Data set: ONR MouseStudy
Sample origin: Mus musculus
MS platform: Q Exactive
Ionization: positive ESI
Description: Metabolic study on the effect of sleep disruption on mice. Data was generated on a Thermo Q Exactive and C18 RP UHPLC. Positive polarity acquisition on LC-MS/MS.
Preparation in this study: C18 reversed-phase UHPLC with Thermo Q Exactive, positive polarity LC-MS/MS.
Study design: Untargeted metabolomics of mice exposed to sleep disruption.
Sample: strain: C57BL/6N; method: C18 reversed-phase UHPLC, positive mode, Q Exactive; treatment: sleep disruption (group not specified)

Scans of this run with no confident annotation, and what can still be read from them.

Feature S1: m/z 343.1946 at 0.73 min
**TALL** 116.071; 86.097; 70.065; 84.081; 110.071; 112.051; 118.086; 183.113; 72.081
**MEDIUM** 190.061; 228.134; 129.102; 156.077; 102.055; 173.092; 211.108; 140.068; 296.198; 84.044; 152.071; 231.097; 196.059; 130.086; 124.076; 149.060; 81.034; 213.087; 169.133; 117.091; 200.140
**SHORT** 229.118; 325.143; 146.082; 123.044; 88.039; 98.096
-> Tentatively Leu-Asn-Pro, CC(C)CC(N)C(=O)NC(CC(N)=O)C(=O)N1CCCC1C(=O)O or a related isomer (C15H26N4O5, [M+H]+).
Peak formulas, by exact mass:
  231.097 C9H15N2O5+
  229.118 C10H17N2O4+
  228.134 C10H18N3O3+
  213.087 C9H13N2O4+
  211.108 C10H15N2O3+
  200.140 C9H18N3O2+
  196.059 C9H10NO4+
  183.113 C9H15N2O2+
  173.092 C7H13N2O3+
  169.133 C9H17N2O+
  156.077 C6H10N3O2+
  152.071 C8H10NO2+
  149.060 C9H9O2+
  146.082 C6H12NO3+
  130.086 C6H12NO2+
  129.102 C6H13N2O+
  124.076 C7H10NO+
  123.044 C7H7O2+
  118.086 C5H12NO2+
  117.091 C6H13O2+
  116.071 C5H10NO2+
  112.051 C4H6N3O+
  110.071 C5H8N3+
  102.055 C4H8NO2+
  98.096 C6H12N+
  88.039 C3H6NO2+
  86.097 C5H12N+
  84.081 C5H10N+
  84.044 C4H6NO+
  81.034 C5H5O+
  72.081 C4H10N+
  70.065 C4H8N+
Ranked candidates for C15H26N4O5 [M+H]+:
  Leu-Asn-Pro, CC(C)CC(N)C(=O)NC(CC(N)=O)C(=O)N1CCCC1C(=O)O 12%
  Ile-Asn-Pro, CCC(C)C(N)C(=O)NC(CC(N)=O)C(=O)N1CCCC1C(=O)O 6%
  something else 82%

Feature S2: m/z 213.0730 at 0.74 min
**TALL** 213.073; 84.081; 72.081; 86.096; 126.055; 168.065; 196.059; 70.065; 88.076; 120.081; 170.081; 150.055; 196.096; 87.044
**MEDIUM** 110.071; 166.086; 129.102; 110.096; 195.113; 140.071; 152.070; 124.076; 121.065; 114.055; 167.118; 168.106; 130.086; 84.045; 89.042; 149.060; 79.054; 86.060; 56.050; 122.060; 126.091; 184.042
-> Small ions: 120.081 C8H10N+, 87.044 C4H7O2+, 84.045 C4H6NO+, 70.065 C4H8N+. Possible markers: 120.081 (phenylalanine immonium), 70.065 (proline immonium). Formula: undetermined. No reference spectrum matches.

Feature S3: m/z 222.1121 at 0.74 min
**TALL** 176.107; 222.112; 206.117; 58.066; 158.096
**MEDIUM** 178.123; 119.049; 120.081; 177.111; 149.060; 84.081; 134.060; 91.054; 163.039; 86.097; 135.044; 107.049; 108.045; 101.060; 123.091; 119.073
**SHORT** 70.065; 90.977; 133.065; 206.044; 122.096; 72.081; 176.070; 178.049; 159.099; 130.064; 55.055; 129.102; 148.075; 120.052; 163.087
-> C12H16NO3+; most likely C12H15NO3 as [M+H]+. No structure assigned.
Peak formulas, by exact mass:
  222.112 precursor
  178.123 C11H16NO+ (CO2 lost)
  176.107 C11H14NO+ (CH2O2 lost)
  163.039 C9H7O3+ (C3H9N lost)
  158.096 C11H12N+ (CH2O2 + H2O lost)
  149.060 C9H9O2+ (C3H7NO lost)
  135.044 C8H7O2+ (C4H9NO lost)
  134.060 C8H8NO+ (C4H8O2 lost)
  133.065 C9H9O+ (C3H7NO2 lost)
  120.081 C8H10N+
  119.049 C8H7O+
  108.045 C6H6NO+
  107.049 C7H7O+
  101.060 C5H9O2+
  91.054 C7H7+
  86.097 C5H12N+
  84.081 C5H10N+
  70.065 C4H8N+
  58.066 C3H8N+

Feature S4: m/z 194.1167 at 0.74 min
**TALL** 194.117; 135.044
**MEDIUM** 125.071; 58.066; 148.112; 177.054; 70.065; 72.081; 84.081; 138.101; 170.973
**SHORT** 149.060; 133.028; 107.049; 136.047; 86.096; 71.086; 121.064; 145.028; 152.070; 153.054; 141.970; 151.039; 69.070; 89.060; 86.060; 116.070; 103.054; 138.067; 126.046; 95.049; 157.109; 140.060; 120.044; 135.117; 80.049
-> C11H16NO2+; most likely C11H15NO2 as [M+H]+. No structure assigned.
Peak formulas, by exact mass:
  194.117 precursor
  152.070 C8H10NO2+ (C3H6 lost)
  149.060 C9H9O2+ (C2H7N lost)
  148.112 C10H14N+ (CH2O2 lost)
  135.044 C8H7O2+ (C3H9N lost)
  121.064 C8H9O+ (C3H7NO lost)
  116.070 C5H10NO2+ (C6H6 lost)
  107.049 C7H7O+ (C4H9NO lost)
  103.054 C8H7+ (C3H9NO2 lost)
  86.096 C5H12N+
  86.060 C4H8NO+
  84.081 C5H10N+
  72.081 C4H10N+
  71.086 C5H11+
  70.065 C4H8N+
  69.070 C5H9+
  58.066 C3H8N+

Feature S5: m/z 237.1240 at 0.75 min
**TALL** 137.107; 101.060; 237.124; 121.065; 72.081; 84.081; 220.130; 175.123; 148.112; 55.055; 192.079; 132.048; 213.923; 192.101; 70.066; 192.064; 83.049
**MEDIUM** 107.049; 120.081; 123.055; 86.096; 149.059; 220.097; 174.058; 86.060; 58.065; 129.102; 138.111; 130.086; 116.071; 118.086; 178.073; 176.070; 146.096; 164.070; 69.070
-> C12H17N2O3+; most likely C12H16N2O3 as [M+H]+. No structure assigned.
Peak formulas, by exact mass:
  237.124 precursor
  220.097 C12H14NO3+ (NH3 lost)
  192.101 C11H14NO2+ (CH3NO lost)
  192.079 C11H12O3+•
  176.070 C10H10NO2+ (C2H7NO lost)
  175.123 C11H15N2+ (CH2O3 lost)
  164.070 C9H10NO2+ (C3H7NO lost)
  149.059 C9H9O2+ (C3H8N2O lost)
  148.112 C10H14N+ (C2H3NO3 lost)
  146.096 C10H12N+ (C2H5NO3 lost)
  137.107 C8H13N2+
  130.086 C6H12NO2+
  129.102 C6H13N2O+
  123.055 C6H7N2O+
  121.065 C8H9O+
  120.081 C8H10N+
  118.086 C5H12NO2+
  116.071 C5H10NO2+
  107.049 C7H7O+
  101.060 C5H9O2+
  86.096 C5H12N+
  86.060 C4H8NO+
  84.081 C5H10N+
  83.049 C5H7O+
  72.081 C4H10N+
  70.066 C4H8N+
  69.070 C5H9+
  58.065 C3H8N+
  55.055 C4H7+

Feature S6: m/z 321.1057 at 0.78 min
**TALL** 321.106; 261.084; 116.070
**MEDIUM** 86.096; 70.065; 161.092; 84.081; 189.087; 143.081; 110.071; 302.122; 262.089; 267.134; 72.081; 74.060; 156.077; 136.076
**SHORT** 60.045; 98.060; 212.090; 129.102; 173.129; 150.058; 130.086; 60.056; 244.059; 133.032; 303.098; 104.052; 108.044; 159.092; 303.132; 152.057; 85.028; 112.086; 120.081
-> Ion formula probably C13H18N2NaO6+. This ion alone may not settle the call.
Peak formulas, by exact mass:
  321.106 precursor
  261.084 C11H14N2NaO4+ (C2H4O2 lost)
  189.087 C7H13N2O4+
  161.092 C6H13N2O3+
  143.081 C6H11N2O2+
  136.076 C8H10NO+
  129.102 C6H13N2O+
  116.070 C5H10NO2+
  98.060 C5H8NO+
  86.096 C5H12N+
  84.081 C5H10N+
  74.060 C3H8NO+
  72.081 C4H10N+
  70.065 C4H8N+
  60.045 C2H6NO+

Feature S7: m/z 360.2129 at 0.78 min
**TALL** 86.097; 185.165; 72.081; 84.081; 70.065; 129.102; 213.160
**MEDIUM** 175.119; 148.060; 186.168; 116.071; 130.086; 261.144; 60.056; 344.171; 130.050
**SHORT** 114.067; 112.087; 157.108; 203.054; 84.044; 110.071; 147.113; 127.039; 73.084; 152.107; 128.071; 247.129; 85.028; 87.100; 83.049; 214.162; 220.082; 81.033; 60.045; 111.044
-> Tentatively Leu-Val-Glu, CC(C)CC(N)C(=O)NC(C(=O)NC(CCC(=O)O)C(=O)O)C(C)C or a related isomer (C16H29N3O6, [M+H]+). Likely class: Polypeptides.
Peak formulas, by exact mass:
  261.144 C11H21N2O5+ (C5H9NO lost)
  213.160 C11H21N2O2+
  185.165 C10H21N2O+
  148.060 C5H10NO4+
  130.086 C6H12NO2+
  130.050 C5H8NO3+
  129.102 C6H13N2O+
  116.071 C5H10NO2+
  114.067 C4H8N3O+
  112.087 C5H10N3+
  86.097 C5H12N+
  84.081 C5H10N+
  72.081 C4H10N+
  70.065 C4H8N+
Ranked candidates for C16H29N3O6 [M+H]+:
  Val-Ile-Glu, CCC(C)C(NC(=O)C(N)C(C)C)C(=O)NC(CCC(=O)O)C(=O)O 6%
  Leu-Val-Glu, CC(C)CC(N)C(=O)NC(C(=O)NC(CCC(=O)O)C(=O)O)C(C)C 4%
  Ile-Val-Glu, CCC(C)C(N)C(=O)NC(C(=O)NC(CCC(=O)O)C(=O)O)C(C)C 4%
  something else 86%

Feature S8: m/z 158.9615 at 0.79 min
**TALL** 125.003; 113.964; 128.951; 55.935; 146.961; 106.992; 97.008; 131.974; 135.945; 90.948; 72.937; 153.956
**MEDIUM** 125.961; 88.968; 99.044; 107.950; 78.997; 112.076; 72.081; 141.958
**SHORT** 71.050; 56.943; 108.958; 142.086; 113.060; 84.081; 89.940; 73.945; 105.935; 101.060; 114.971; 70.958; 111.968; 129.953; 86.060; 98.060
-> Likely inorganic or metal-containing ion.

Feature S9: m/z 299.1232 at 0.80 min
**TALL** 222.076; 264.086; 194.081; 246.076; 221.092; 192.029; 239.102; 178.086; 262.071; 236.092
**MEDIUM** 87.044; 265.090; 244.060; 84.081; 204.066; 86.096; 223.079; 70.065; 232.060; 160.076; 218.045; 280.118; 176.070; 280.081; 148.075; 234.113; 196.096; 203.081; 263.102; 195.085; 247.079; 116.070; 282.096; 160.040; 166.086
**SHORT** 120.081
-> The ion is C13H19N2O6+. A better scan would help confirm this.
Peak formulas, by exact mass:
  282.096 C13H16NO6+ (NH3 lost)
  264.086 C13H14NO5+ (H2O + NH3 lost)
  263.102 C13H15N2O4+ (2 H2O lost)
  246.076 C13H12NO4+ (2 H2O + NH3 lost)
  239.102 C11H15N2O4+ (C2H4O2 lost)
  236.092 C12H14NO4+ (CH5NO2 lost)
  232.060 C12H10NO4+ (CH9NO2 lost)
  222.076 C11H12NO4+ (C2H7NO2 lost)
  221.092 C11H13N2O3+ (C2H6O3 lost)
  218.045 C11H8NO4+ (C2H11NO2 lost)
  204.066 C11H10NO3+ (C2H9NO3 lost)
  203.081 C11H11N2O2+ (C2H8O4 lost)
  196.096 C10H14NO3+
  194.081 C10H12NO3+
  178.086 C10H12NO2+
  176.070 C10H10NO2+
  166.086 C9H12NO2+
  160.076 C10H10NO+
  160.040 C9H6NO2+
  148.075 C9H10NO+
  120.081 C8H10N+
  116.070 C5H10NO2+
  87.044 C4H7O2+
  86.096 C5H12N+
  84.081 C5H10N+
  70.065 C4H8N+

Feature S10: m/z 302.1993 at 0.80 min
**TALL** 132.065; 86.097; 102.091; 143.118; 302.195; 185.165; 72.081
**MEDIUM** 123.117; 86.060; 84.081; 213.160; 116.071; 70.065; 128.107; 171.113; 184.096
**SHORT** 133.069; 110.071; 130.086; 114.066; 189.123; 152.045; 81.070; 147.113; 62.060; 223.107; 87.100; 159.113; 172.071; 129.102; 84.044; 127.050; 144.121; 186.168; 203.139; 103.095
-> Small ions: 123.117 C9H15+, 86.097 C5H12N+, 86.060 C4H8NO+, 84.081 C5H10N+, 72.081 C4H10N+, 70.065 C4H8N+. Possible markers: 86.097 (leucine or isoleucine immonium). Formula: undetermined. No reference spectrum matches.

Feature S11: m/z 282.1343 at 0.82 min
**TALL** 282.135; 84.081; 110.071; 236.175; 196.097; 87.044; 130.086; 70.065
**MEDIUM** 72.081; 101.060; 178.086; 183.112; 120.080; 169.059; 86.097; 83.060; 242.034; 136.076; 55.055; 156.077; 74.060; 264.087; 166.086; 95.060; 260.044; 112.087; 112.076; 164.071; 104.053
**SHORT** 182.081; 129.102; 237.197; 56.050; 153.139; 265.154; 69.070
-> C14H20NO5+; most likely C14H19NO5 as [M+H]+. No structure assigned. A better scan would help confirm this.
Peak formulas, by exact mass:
  282.135 precursor
  196.097 C10H14NO3+ (C4H6O2 lost)
  182.081 C9H12NO3+
  178.086 C10H12NO2+
  166.086 C9H12NO2+
  164.071 C9H10NO2+
  136.076 C8H10NO+
  130.086 C6H12NO2+
  120.080 C8H10N+
  101.060 C5H9O2+
  87.044 C4H7O2+
  86.097 C5H12N+
  84.081 C5H10N+
  74.060 C3H8NO+
  72.081 C4H10N+
  70.065 C4H8N+
  69.070 C5H9+
  56.050 C3H6N+
  55.055 C4H7+
Ranked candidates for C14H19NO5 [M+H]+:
  Sanfetrinem, COC1CCCC2C1=C(C(=O)O)N1C(=O)C(C(C)O)C21 46%
  COC1CCC2C(=C(C(=O)O)N3C(=O)C(C(C)O)C23)C1 7%
  something else 47%

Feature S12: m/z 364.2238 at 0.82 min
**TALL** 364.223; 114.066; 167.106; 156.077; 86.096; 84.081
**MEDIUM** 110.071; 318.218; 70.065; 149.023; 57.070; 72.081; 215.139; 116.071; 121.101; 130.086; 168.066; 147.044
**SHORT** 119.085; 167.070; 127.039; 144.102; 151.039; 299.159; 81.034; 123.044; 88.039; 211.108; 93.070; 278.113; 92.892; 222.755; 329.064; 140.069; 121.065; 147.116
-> Ion formula probably C19H30N3O4+. A better scan would help confirm this.
Peak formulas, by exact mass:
  364.223 precursor
  318.218 C18H28N3O2+ (CH2O2 lost)
  278.113 C13H16N3O4+ (C6H14 lost)
  215.139 C10H19N2O3+
  211.108 C10H15N2O3+
  168.066 C8H10NO3+
  167.106 C10H15O2+
  167.070 C9H11O3+
  156.077 C6H10N3O2+
  151.039 C8H7O3+
  149.023 C8H5O3+
  147.116 C11H15+
  147.044 C9H7O2+
  144.102 C7H14NO2+
  130.086 C6H12NO2+
  127.039 C6H7O3+
  123.044 C7H7O2+
  121.101 C9H13+
  121.065 C8H9O+
  119.085 C9H11+
  114.066 C4H8N3O+
  110.071 C5H8N3+
  93.070 C7H9+
  88.039 C3H6NO2+
  86.096 C5H12N+
  84.081 C5H10N+
  81.034 C5H5O+
  72.081 C4H10N+
  70.065 C4H8N+
  57.070 C4H9+

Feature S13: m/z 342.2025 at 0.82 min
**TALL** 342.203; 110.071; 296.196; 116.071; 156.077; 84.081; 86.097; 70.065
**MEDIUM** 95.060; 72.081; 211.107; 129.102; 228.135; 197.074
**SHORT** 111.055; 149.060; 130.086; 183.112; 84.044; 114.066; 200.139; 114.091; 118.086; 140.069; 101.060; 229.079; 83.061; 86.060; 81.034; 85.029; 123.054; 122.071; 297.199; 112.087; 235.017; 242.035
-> C16H28N3O5+; most likely C16H27N3O5 as [M+H]+. No structure assigned. Likely class: Carboxylic acids and derivatives. A better scan would help confirm this.
Peak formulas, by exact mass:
  342.203 precursor
  296.196 C15H26N3O3+ (CH2O2 lost)
  228.135 C10H18N3O3+
  211.107 C10H15N2O3+
  200.139 C9H18N3O2+
  183.112 C9H15N2O2+
  156.077 C6H10N3O2+
  149.060 C9H9O2+
  130.086 C6H12NO2+
  129.102 C6H13N2O+
  118.086 C5H12NO2+
  116.071 C5H10NO2+
  114.091 C6H12NO+
  114.066 C4H8N3O+
  111.055 C5H7N2O+
  110.071 C5H8N3+
  101.060 C5H9O2+
  95.060 C5H7N2+
  86.097 C5H12N+
  86.060 C4H8NO+
  85.029 C4H5O2+
  84.081 C5H10N+
  84.044 C4H6NO+
  83.061 C4H7N2+
  81.034 C5H5O+
  72.081 C4H10N+
  70.065 C4H8N+
Ranked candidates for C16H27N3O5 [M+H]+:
  CCC(C)C(NC(=O)C1CC(O)CN1C(=O)C1CCCN1)C(=O)O (in silico) 7%
  CC(C)CC(NC(=O)C1CC(O)CN1C(=O)C1CCCN1)C(=O)O (in silico) 4%
  something else 89%

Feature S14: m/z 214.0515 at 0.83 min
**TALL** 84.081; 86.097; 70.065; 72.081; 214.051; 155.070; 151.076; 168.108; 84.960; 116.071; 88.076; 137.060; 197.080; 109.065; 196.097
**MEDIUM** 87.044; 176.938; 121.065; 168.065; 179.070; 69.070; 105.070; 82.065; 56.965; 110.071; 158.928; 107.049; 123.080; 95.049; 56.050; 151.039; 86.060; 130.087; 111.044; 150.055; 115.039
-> Small ions: 116.071 C5H10NO2+, 115.039 C5H7O3+, 105.070 C8H9+, 88.076 C4H10NO+, 87.044 C4H7O2+, 86.060 C4H8NO+, 84.081 C5H10N+, 82.065 C5H8N+, 72.081 C4H10N+, 56.050 C3H6N+. Possible markers: 84.081 (lysine or pipecolate immonium). Formula: undetermined. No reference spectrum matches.

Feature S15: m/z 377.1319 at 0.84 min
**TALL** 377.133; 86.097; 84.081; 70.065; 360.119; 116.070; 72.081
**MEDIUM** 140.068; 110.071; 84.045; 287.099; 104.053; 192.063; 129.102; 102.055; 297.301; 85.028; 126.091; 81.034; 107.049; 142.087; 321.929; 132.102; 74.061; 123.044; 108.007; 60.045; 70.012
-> Ion formula probably C16H22N2NaO7+. This ion alone may not settle the call.
Peak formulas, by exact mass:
  377.133 precursor
  287.099 C13H16N2NaO4+ (C3H6O3 lost)
  192.063 C8H11NNaO3+
  142.087 C7H12NO2+
  140.068 C5H11NNaO2+
  132.102 C6H14NO2+
  129.102 C6H13N2O+
  126.091 C7H12NO+
  123.044 C7H7O2+
  116.070 C5H10NO2+
  107.049 C7H7O+
  102.055 C4H8NO2+
  86.097 C5H12N+
  85.028 C4H5O2+
  84.081 C5H10N+
  84.045 C4H6NO+
  81.034 C5H5O+
  74.061 C3H8NO+
  72.081 C4H10N+
  70.065 C4H8N+
  60.045 C2H6NO+

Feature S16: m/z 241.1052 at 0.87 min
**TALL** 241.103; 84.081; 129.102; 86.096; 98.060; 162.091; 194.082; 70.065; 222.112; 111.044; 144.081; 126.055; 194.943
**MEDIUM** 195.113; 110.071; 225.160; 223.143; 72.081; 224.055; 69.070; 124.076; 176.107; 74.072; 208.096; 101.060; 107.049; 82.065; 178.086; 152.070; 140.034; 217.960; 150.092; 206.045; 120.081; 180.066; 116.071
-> Small ions: 150.092 C9H12NO+, 144.081 C10H10N+, 120.081 C8H10N+, 116.071 C5H10NO2+, 86.096 C5H12N+, 84.081 C5H10N+, 82.065 C5H8N+, 74.072 C2H8N3+, 72.081 C4H10N+, 70.065 C4H8N+, 69.070 C5H9+. Possible markers: 86.096 (leucine or isoleucine immonium), 84.081 (lysine or pipecolate immonium), 70.065 (proline immonium). Formula: undetermined. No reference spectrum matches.
